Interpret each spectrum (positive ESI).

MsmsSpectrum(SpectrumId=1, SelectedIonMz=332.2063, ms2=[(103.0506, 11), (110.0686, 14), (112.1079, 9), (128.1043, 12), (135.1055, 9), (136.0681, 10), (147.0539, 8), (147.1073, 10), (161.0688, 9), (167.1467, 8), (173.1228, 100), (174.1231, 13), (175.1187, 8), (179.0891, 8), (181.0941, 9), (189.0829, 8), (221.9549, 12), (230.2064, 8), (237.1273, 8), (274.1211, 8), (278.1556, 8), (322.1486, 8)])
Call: Not annotated. Observed at 3.4 min.

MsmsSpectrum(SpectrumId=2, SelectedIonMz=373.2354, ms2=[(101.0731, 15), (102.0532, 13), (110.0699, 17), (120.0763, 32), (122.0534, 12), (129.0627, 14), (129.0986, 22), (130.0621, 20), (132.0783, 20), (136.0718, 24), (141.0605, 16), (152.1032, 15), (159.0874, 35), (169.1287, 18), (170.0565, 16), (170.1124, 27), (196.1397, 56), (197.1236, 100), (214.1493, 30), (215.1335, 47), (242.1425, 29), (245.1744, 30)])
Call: Fragments with one fitting formula: 102.0532 C4H8NO2+. Observed at 3.4 min.

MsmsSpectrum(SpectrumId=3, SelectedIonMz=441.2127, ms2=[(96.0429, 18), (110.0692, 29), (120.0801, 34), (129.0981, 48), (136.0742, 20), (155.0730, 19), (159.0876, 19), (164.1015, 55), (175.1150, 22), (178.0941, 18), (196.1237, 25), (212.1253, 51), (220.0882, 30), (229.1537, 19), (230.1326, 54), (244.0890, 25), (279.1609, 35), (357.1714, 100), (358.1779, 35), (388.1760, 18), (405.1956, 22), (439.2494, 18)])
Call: Neutral losses: C6H10O5 to 279.1609. Fragments with one fitting formula: 120.0801 C8H10N+. Observed at 3.4 min.

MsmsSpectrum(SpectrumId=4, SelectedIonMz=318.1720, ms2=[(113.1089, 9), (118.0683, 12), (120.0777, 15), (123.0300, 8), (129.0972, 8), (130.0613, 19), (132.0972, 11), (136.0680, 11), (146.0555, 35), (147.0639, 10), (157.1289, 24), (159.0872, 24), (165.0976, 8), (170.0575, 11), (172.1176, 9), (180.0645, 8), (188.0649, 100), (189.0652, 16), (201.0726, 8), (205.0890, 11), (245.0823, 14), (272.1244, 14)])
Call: Candidate ion formulas, none certain: C15H28NO4S+ (score 0.30, explains 65%). Observed at 3.5 min.

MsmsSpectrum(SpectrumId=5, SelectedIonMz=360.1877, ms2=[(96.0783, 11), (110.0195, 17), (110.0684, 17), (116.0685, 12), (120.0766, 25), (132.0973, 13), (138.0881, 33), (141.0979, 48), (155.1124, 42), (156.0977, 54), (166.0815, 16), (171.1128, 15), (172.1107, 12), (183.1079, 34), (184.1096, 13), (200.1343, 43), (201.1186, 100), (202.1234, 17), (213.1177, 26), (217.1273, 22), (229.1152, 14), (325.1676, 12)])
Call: No confident match or formula. Observed at 3.5 min.

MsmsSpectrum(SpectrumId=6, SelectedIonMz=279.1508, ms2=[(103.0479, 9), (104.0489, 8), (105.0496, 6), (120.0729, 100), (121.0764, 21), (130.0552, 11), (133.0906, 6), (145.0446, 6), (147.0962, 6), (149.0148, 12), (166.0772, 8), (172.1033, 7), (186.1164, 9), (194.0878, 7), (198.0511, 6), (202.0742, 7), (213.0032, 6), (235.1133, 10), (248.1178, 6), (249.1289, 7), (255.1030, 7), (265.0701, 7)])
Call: Fragments with one fitting formula: 104.0489 C7H6N+. Observed at 3.5 min.

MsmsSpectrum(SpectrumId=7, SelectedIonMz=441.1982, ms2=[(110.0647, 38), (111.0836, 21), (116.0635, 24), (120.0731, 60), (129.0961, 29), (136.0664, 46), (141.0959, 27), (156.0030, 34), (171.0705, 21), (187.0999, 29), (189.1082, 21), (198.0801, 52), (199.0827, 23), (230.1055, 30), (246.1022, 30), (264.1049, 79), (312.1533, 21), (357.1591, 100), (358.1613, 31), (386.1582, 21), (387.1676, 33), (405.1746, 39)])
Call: Neutral losses: 2 H2O to 405.1746, 3 H2O to 387.1676, C5H7NO3 to 312.1533. Observed at 3.6 min.

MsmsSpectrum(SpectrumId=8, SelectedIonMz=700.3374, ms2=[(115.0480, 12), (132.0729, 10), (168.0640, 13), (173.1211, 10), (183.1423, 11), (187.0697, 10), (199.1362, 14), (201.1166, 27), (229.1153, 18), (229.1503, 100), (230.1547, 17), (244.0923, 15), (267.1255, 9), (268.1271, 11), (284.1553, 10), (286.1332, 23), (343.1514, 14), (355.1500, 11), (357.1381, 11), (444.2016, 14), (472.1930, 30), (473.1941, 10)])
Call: No annotation. Observed at 3.8 min.

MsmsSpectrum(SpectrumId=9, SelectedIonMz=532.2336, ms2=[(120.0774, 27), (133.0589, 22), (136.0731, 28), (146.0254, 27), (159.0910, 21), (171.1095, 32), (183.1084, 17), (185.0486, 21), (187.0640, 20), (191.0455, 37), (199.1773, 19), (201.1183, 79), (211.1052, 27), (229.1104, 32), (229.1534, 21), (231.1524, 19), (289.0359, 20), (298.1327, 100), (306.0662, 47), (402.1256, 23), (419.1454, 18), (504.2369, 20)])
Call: Neutral losses: CO to 504.2369. Observed at 3.8 min.

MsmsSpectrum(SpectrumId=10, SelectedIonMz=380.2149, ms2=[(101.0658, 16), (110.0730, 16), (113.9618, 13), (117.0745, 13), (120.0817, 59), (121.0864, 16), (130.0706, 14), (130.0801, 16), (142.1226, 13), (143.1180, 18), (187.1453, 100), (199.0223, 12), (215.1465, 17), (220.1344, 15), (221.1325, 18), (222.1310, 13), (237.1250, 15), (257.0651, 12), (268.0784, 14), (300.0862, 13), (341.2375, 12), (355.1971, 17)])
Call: Fragments with one fitting formula: 143.1180 C7H15N2O+, 142.1226 C8H16NO+. Observed at 3.9 min.

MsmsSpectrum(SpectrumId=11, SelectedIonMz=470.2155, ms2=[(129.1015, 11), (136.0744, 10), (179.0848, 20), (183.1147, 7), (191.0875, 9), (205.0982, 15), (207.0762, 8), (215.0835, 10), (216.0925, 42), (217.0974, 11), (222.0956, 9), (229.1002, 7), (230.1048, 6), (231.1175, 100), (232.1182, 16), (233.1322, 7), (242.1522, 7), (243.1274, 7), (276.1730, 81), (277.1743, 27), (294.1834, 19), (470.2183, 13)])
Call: Likely formula C26H31NO7 ([M+H]+, ion C26H32NO7+). Observed at 3.9 min.

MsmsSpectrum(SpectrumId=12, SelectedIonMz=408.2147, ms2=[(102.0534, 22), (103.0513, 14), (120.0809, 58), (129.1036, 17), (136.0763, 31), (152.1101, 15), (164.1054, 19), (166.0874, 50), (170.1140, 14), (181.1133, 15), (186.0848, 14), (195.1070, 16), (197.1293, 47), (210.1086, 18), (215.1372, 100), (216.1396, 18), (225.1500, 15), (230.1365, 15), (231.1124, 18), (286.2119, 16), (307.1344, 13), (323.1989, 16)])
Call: Tentative composition C20H30N3O6+. This scan alone may not settle the call. Observed at 3.9 min.

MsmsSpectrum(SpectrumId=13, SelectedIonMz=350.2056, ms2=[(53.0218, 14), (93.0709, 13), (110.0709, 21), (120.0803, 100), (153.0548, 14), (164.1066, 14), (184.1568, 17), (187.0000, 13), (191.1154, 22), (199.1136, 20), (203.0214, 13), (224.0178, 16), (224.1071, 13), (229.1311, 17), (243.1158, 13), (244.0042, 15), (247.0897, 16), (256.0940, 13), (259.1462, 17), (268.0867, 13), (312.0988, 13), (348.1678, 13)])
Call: Fragments with one fitting formula: 120.0803 C8H10N+. Observed at 3.9 min.

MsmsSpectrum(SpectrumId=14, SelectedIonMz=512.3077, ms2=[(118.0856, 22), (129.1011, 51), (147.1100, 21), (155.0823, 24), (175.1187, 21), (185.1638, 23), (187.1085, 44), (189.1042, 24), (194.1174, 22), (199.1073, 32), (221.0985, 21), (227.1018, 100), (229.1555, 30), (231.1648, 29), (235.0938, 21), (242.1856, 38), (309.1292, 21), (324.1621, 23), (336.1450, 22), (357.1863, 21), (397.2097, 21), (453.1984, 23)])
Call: Fragments with one fitting formula: 118.0856 C5H12NO2+. Observed at 4.0 min.

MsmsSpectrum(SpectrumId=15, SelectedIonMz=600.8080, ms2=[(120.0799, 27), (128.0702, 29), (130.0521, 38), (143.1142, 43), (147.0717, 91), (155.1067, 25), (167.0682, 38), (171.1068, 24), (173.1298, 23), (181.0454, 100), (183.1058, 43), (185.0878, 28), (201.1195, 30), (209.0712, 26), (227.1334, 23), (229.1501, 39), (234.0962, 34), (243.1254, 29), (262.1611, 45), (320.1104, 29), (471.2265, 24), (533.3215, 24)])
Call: Fragments with one fitting formula: 155.1067 C9H15O2+, 120.0799 C8H10N+. Observed at 4.0 min.

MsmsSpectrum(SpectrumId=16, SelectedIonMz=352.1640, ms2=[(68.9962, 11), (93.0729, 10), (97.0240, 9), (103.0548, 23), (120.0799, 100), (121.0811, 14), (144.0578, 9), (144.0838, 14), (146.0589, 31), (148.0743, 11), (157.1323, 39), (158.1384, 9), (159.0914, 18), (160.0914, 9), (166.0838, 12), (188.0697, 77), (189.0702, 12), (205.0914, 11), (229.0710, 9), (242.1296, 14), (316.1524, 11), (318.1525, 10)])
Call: Likely H-phe-trp-oh, NC(Cc1ccccc1)C(=O)NC(Cc1c[nH]c2ccccc12)C(=O)O or a close isomer (C20H21N3O3, [M+H]+). (p = 0.84). Observed at 4.0 min.
Peak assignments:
- 68.9962 C3HO2+
- 103.0548 C8H7+
- 120.0799 C8H10N+
- 146.0589 C9H8NO+
- 148.0743 C9H10NO+
- 159.0914 C10H11N2+
- 188.0697 C11H10NO2+
- 242.1296 C16H18O2+•
Candidates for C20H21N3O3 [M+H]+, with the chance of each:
- H-phe-trp-oh, NC(Cc1ccccc1)C(=O)NC(Cc1c[nH]c2ccccc12)C(=O)O 84%
- something else 16%

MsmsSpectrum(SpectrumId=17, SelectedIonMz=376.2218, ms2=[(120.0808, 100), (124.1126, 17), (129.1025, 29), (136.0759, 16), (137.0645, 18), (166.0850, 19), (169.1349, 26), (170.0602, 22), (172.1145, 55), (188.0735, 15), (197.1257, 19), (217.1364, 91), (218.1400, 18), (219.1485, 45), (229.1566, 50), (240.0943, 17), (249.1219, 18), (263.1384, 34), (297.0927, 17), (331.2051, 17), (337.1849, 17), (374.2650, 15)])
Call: Likely formula C20H29N3O4 ([M+H]+, ion C20H30N3O4+). (p = 0.79). Observed at 4.1 min.
Peak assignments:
- 120.0808 C8H10N+
- 124.1126 C8H14N+
- 129.1025 C6H13N2O+
- 136.0759 C8H10NO+
- 166.0850 C9H12NO2+
- 170.0602 C11H8NO+
- 219.1485 C13H19N2O+
- 229.1566 C16H21O+
- 249.1219 C13H17N2O3+
- 263.1384 C14H19N2O3+
Candidates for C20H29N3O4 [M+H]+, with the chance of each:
- Phe-Pro-Ile, CCC(C)C(NC(=O)C1CCCN1C(=O)C(N)Cc1ccccc1)C(=O)O 23%
- Leu-Pro-Phe, CC(C)CC(N)C(=O)N1CCCC1C(=O)NC(Cc1ccccc1)C(=O)O 9%
- something else 68%

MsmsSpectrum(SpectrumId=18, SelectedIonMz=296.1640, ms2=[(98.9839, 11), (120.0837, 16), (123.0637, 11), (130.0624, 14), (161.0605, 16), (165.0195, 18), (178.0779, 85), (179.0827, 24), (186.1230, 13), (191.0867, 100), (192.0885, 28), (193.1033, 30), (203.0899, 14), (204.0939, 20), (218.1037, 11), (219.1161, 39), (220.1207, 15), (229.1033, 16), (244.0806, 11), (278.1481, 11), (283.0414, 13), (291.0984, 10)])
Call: Composition C19H22NO2+; not identified further. Observed at 4.2 min.

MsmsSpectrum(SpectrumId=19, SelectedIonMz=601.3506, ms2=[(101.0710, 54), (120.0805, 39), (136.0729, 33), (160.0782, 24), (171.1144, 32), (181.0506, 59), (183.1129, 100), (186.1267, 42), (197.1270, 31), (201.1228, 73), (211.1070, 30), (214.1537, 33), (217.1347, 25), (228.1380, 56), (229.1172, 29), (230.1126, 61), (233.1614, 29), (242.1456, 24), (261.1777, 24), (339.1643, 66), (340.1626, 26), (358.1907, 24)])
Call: Fragments with one fitting formula: 120.0805 C8H10N+, 101.0710 C4H9N2O+. Observed at 4.3 min.

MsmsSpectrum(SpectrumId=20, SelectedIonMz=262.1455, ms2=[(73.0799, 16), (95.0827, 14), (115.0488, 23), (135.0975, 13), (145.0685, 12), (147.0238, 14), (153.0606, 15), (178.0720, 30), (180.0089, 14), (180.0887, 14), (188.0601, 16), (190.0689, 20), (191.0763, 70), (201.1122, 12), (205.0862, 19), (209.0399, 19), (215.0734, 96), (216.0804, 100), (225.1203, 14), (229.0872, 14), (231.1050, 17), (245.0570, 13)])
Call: No confident match or formula. Observed at 4.3 min.

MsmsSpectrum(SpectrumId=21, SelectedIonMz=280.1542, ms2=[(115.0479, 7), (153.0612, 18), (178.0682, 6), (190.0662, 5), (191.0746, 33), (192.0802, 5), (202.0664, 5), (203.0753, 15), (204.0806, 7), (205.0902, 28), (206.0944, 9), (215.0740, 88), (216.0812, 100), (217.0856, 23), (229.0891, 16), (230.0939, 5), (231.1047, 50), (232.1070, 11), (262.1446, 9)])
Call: Tentative composition C15H22NO4+. Some main peaks are unassigned, so the spectrum may be mixed. Observed at 4.3 min.

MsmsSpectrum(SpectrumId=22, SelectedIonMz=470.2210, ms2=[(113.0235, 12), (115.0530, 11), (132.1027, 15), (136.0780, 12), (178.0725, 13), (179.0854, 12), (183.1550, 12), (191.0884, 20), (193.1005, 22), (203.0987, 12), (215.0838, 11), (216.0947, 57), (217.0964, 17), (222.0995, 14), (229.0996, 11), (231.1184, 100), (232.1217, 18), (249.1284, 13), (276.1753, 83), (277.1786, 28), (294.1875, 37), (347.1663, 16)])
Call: Neutral losses: C6H8O6 to 294.1875. Fragments with one fitting formula: 113.0235 C5H5O3+. Observed at 4.5 min.

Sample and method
Organism: Homo sapiens
Instrument: maXis
Preparation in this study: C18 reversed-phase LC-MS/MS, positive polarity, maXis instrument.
Clinical group: inflammatory bowel disease
Material: stool
Method: C18 LC-MS/MS, positive mode, maXis
Dataset: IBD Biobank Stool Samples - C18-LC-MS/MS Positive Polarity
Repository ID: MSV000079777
